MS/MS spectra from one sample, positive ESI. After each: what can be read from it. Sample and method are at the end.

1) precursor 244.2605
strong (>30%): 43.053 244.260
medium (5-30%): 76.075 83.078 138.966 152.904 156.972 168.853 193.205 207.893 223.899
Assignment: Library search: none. No formula scored well. By mass alone: 76.075 C3H10NO+, 43.053 C3H7+. RT = 27.6 min Collision energy 20.

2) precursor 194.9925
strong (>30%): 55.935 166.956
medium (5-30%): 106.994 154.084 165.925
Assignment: Likely inorganic or metal-containing ion. Estimated probability 0.65. RT = 27.0 min Collision energy 20.

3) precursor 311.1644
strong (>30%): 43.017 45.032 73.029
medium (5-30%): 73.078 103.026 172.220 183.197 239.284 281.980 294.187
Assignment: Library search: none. Candidate ion formulas, none certain: C20H23O3+ (score 0.38, explains 52%). By mass alone: 73.029 C3H5O2+, 45.032 C2H5O+, 43.017 C2H3O+. The spectrum may be mixed. RT = 27.4 min Collision energy 20.

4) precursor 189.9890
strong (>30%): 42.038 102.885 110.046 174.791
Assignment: Ion formula probably C6H5ClNO4+. Some main peaks are unassigned, so the spectrum may be mixed. RT = 27.2 min Collision energy 20.

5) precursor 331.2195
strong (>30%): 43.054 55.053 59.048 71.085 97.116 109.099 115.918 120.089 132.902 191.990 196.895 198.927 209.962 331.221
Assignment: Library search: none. No formula scored well. By mass alone: 71.085 C5H11+, 59.048 C3H7O+, 55.053 C4H7+, 43.054 C3H7+. RT = 26.8 min Collision energy 20.

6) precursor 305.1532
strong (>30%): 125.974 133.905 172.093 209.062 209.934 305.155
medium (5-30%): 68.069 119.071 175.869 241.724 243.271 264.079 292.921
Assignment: Ion formula probably C12H26NaO7+. This ion alone may not settle the call. Some main peaks are unassigned, so the spectrum may be mixed. The spectrum may be mixed. RT = 27.6 min Collision energy 20.

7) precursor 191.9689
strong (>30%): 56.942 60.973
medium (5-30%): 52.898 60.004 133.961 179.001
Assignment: Likely inorganic or metal-containing ion. Estimated probability 0.65. RT = 27.3 min Collision energy 20.

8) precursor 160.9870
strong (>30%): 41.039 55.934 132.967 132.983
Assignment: Likely inorganic or metal-containing ion. Estimated probability 0.65. The spectrum may be mixed. RT = 27.1 min Collision energy 20.

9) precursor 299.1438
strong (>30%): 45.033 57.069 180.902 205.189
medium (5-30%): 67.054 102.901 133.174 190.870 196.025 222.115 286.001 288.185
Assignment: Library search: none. No formula scored well. By mass alone: 57.069 C4H9+, 45.033 C2H5O+. RT = 27.5 min Collision energy 20.

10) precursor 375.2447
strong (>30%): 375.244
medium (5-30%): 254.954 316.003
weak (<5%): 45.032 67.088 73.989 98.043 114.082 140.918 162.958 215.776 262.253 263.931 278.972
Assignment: Ion formula probably C21H36NaO4+. This ion alone may not settle the call. RT = 27.1 min Collision energy 20.

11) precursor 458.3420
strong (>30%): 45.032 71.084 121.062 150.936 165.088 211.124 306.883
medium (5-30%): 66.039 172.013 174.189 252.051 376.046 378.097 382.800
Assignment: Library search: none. No formula scored well. By mass alone: 71.084 C5H11+, 45.032 C2H5O+. RT = 27.6 min Collision energy 20.

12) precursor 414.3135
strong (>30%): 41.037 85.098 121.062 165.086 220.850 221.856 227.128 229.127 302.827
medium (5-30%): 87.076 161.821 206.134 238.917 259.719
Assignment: Ion formula probably C23H44NO5+. This ion alone may not settle the call. Some main peaks are unassigned, so the spectrum may be mixed. RT = 27.1 min Collision energy 20.

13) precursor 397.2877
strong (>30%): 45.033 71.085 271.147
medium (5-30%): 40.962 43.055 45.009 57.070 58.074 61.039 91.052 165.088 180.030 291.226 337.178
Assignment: Ion formula probably C23H41O5+. This scan alone may not settle the call. Some main peaks are unassigned, so the spectrum may be mixed. RT = 27.1 min Collision energy 20.

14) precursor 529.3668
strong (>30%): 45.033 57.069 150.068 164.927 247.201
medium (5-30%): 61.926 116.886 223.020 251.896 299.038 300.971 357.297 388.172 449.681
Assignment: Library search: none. No formula scored well. By mass alone: 57.069 C4H9+, 45.033 C2H5O+. RT = 27.3 min Collision energy 20.

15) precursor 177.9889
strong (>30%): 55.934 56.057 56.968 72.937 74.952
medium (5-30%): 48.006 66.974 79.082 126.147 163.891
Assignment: Likely inorganic or metal-containing ion. Estimated probability 0.65. RT = 27.6 min Collision energy 20.

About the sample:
Organism: Homo sapiens
Acquired on: Bruker TIMS tof MS
Extract: FASP filtrate
Material: urine
Sample: chromatography: Reversed phase; Bruker Intensity Solo 1.8 C18-2 (2.1 × 100 mm 1.8 μm 90 Å); sample source: Urine; factor: Metabolite peak Area
Data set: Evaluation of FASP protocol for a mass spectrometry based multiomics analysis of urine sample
